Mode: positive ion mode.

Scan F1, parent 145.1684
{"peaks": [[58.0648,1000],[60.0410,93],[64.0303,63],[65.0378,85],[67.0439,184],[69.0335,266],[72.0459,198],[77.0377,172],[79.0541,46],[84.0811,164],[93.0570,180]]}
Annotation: Fragments with one fitting formula: 58.0648 C3H8N+. Tentative formulas, best first: C8H21N2+ 0.09. tR 0.3 min.

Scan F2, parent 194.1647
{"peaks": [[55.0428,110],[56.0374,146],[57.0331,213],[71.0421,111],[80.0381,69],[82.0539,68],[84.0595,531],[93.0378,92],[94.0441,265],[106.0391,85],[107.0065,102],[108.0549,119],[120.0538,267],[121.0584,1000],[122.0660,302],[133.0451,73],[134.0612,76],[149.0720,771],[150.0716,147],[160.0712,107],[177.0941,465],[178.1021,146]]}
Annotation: Best ion formula, uncertain: C11H20N3+. This scan alone may not settle the call. Some main peaks are unassigned, so the spectrum may be mixed. tR 0.3 min.

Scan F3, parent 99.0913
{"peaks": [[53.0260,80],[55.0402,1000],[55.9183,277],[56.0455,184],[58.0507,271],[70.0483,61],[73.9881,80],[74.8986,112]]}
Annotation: Ion C5H11N2+, likely [M+H]+ of C5H10N2; structure open. tR 0.3 min.
Ranked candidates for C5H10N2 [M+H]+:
1-but-2-ynyl-1-methylhydrazine, CC#CCN(C)N, p=0.07
3-ethyl-1,2-dihydroimidazole, CCN1C=CNC1, p=0.04
something else, p=0.89

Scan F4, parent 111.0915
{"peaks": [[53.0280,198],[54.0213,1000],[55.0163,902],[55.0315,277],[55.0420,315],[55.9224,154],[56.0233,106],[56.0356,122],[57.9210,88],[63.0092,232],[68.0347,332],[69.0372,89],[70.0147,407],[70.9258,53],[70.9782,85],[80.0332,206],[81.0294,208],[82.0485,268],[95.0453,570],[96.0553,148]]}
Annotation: Best ion formula, uncertain: C6H11N2+. This ion alone may not settle the call. Some main peaks are unassigned, so the spectrum may be mixed. tR 0.4 min.

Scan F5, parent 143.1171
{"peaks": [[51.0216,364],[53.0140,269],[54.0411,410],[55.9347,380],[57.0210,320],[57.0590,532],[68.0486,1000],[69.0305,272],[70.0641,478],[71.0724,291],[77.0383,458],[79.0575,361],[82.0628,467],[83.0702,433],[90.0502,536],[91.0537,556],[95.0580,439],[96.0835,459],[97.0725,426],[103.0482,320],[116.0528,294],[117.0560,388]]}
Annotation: Best ion formula, uncertain: C7H15N2O+. Some main peaks are unassigned, so the spectrum may be mixed. tR 0.4 min.

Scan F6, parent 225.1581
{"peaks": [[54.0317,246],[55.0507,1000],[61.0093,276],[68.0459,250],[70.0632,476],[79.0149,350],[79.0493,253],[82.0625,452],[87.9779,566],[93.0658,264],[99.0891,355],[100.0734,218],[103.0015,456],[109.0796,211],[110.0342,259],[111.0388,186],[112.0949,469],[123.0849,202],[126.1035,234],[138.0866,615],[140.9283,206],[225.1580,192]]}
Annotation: Best ion formula, uncertain: C12H21N2O2+. This scan alone may not settle the call. Some main peaks are unassigned, so the spectrum may be mixed. tR 0.5 min.

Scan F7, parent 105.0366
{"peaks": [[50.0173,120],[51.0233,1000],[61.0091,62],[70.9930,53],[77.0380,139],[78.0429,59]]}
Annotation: Tentative formulas, best first: C4H9OS+ 0.28. tR 0.6 min.

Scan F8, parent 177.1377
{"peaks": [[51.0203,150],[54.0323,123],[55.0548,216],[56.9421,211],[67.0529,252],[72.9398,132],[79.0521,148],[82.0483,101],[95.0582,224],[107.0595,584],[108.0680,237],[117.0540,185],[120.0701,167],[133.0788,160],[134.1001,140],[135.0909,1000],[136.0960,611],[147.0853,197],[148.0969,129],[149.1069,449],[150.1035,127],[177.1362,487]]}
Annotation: Ion C11H17N2+, likely [M+H]+ of C11H16N2; structure open. tR 0.7 min.
Peak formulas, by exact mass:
54.0323 = C3H4N+
55.0548 = C4H7+
67.0529 = C5H7+
107.0595 = C6H7N2+ (loss of C5H10)
135.0909 = C8H11N2+ (loss of C3H6)
149.1069 = C9H13N2+ (loss of C2H4)

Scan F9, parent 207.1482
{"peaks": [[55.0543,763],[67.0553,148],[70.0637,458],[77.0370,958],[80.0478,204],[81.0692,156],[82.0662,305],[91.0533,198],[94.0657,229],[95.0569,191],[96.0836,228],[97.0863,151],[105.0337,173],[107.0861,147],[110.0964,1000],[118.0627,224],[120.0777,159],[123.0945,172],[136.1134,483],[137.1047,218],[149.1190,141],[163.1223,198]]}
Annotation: Ion C12H19N2O+, likely [M+H]+ of C12H18N2O; structure open. This scan alone may not settle the call. tR 0.8 min.
Peak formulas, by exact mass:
55.0543 = C4H7+
67.0553 = C5H7+
70.0637 = C4H8N+
77.0370 = C6H5+
81.0692 = C6H9+
82.0662 = C5H8N+
91.0533 = C7H7+
94.0657 = C6H8N+
105.0337 = C7H5O+
107.0861 = C8H11+
110.0964 = C7H12N+ (loss of C5H7NO)
136.1134 = C9H14N+ (loss of C3H5NO)
163.1223 = C10H15N2+ (loss of C2H4O)
Ranked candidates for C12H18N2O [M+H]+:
Agrocybenine, CC1=C2NC(C)(C)CC2=NC(C)(C)C1=O, p=0.15
something else, p=0.85

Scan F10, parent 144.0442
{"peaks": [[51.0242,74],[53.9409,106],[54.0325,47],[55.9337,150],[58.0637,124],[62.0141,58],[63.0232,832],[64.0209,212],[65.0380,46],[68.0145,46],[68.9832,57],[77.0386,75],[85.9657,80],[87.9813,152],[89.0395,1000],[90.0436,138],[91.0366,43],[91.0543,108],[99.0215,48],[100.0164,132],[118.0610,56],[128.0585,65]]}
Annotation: Best ion formula, uncertain: C9H6NO+. tR 0.9 min.
Peak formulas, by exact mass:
51.0242 = C4H3+ (loss of C5H3NO)
63.0232 = C5H3+ (loss of C4H3NO)
68.0145 = C3H2NO+ (loss of C6H4)
77.0386 = C6H5+ (loss of C3HNO)
89.0395 = C7H5+ (loss of C2HNO)

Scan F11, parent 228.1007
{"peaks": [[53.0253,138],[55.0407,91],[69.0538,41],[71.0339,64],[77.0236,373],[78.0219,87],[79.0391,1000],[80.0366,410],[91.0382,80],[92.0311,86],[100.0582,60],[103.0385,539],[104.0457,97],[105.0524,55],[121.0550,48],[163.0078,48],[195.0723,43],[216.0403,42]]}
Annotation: Fragments with one fitting formula: 91.0382 C3H7O3+, 79.0391 C2H7O3+, 77.0236 C2H5O3+. Tentative formulas, best first: C6H18N3O4S+ 0.14. tR 0.9 min.

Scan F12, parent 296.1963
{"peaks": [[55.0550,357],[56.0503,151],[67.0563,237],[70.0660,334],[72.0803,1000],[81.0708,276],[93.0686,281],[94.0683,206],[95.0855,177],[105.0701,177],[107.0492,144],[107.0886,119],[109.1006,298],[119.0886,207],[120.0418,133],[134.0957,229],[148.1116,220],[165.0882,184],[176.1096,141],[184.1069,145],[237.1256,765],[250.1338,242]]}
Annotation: Fragments with one fitting formula: 105.0701 C8H9+, 95.0855 C7H11+, 81.0708 C6H9+, 72.0803 C4H10N+, 70.0660 C4H8N+, 56.0503 C3H6N+, 55.0550 C4H7+. tR 1.2 min.

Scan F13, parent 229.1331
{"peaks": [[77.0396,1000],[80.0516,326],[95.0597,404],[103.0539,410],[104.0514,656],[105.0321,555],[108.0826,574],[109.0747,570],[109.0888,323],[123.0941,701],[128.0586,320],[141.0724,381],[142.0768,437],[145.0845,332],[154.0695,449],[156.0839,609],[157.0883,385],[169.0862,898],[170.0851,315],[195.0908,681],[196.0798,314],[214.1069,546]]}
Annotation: Ion C14H17N2O+, likely [M+H]+ of C14H16N2O; structure open. Some main peaks are unassigned, so the spectrum may be mixed. tR 1.3 min.

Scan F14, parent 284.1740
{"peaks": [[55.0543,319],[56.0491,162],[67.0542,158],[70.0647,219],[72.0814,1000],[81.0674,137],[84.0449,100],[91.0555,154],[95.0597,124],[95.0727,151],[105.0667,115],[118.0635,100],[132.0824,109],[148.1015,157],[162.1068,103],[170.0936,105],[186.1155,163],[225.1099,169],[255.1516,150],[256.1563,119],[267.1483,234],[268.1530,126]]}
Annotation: Mass differences fit NH3 to 267.1483. Fragments with one fitting formula: 84.0449 C4H6NO+, 72.0814 C4H10N+, 70.0647 C4H8N+, 67.0542 C5H7+, 56.0491 C3H6N+, 55.0543 C4H7+. tR 1.4 min.

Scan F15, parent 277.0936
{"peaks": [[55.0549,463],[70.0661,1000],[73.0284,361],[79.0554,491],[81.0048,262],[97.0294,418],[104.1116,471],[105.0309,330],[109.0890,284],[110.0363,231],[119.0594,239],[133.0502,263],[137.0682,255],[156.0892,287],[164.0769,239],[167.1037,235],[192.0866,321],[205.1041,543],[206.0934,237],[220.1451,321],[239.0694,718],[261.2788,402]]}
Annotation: Mass differences fit C6H12O6 to 97.0294. Fragments with one fitting formula: 97.0294 C5H5O2+, 79.0554 C6H7+, 73.0284 C3H5O2+, 70.0661 C4H8N+, 55.0549 C4H7+. tR 1.4 min.

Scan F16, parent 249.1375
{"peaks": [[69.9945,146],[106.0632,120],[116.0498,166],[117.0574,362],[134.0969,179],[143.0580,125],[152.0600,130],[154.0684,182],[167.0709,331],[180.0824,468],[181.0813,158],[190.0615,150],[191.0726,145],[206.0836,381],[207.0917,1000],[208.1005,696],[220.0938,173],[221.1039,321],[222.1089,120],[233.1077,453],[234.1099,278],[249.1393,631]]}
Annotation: Best ion formula, uncertain: C17H17N2+. tR 1.5 min.
Peak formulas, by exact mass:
116.0498 = C8H6N+
134.0969 = C9H12N+
207.0917 = C14H11N2+ (loss of C3H6)
233.1077 = C16H13N2+ (loss of CH4)
249.1393 = C17H17N2+ precursor

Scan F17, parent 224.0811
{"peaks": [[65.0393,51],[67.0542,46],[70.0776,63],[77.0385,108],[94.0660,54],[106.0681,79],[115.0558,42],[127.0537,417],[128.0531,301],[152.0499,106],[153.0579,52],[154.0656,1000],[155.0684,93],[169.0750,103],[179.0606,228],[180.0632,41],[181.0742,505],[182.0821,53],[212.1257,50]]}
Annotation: Best ion formula, uncertain: C13H10N3O+. tR 1.7 min.
Peak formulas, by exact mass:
65.0393 = C5H5+
77.0385 = C6H5+
127.0537 = C10H7+ (loss of C3H3N3O)
152.0499 = C11H6N+ (loss of C2H4N2O)
154.0656 = C11H8N+ (loss of C2H2N2O)
169.0750 = C11H9N2+ (loss of C2HNO)
179.0606 = C12H7N2+ (loss of CH3NO)
181.0742 = C12H9N2+ (loss of HNCO)

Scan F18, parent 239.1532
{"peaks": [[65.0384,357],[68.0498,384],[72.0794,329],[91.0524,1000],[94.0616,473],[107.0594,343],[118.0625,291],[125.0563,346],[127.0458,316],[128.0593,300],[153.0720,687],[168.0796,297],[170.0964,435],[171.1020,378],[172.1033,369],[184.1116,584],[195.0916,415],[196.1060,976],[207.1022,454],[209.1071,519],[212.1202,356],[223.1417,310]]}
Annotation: Best ion formula, uncertain: C16H19N2+. Some main peaks are unassigned, so the spectrum may be mixed. tR 1.9 min.

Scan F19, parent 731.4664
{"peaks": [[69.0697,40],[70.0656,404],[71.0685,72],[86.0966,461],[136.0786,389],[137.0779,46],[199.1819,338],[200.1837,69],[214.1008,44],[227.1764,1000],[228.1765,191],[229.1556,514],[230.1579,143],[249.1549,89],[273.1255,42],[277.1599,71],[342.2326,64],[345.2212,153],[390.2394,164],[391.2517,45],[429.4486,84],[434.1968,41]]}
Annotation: Fragments with one fitting formula: 86.0966 C5H12N+, 70.0656 C4H8N+. tR 1.9 min.

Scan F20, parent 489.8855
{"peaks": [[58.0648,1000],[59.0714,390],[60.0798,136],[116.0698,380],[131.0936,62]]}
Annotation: Fragments with one fitting formula: 116.0698 C5H10NO2+, 60.0798 C3H10N+, 58.0648 C3H8N+. tR 2.2 min.

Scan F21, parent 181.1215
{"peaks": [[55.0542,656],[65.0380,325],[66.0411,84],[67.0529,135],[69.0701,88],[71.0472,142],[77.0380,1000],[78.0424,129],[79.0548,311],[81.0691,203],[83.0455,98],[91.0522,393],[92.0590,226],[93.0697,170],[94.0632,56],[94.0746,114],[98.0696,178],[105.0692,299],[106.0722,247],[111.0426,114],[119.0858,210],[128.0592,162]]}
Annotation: Ion C11H17O2+, likely [M+H]+ of C11H16O2; structure open. tR 2.3 min.
Peak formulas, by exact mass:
55.0542 = C4H7+
65.0380 = C5H5+
67.0529 = C5H7+
69.0701 = C5H9+
77.0380 = C6H5+
79.0548 = C6H7+
81.0691 = C6H9+
93.0697 = C7H9+ (loss of C4H8O2)
105.0692 = C8H9+ (loss of C3H8O2)
111.0426 = C6H7O2+ (loss of C5H10)
119.0858 = C9H11+ (loss of C2H6O2)

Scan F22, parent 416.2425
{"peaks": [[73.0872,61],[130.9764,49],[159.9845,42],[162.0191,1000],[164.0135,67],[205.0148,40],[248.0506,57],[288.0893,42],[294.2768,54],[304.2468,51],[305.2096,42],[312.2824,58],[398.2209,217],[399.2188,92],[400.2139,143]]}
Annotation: Tentative formulas, best first: C19H39NNaO5S+ 0.20. tR 2.5 min.

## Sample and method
Study organism: Marine sponges, algae and tunicates
Study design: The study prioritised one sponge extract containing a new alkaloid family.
Sample: material: marine sponge n-BuOH extract; method: UPLC-QTOF MS/MS, Agilent 6545; extract: n-BuOH partition of EtOH extract
Title: Marine Specimens Lab
MassIVE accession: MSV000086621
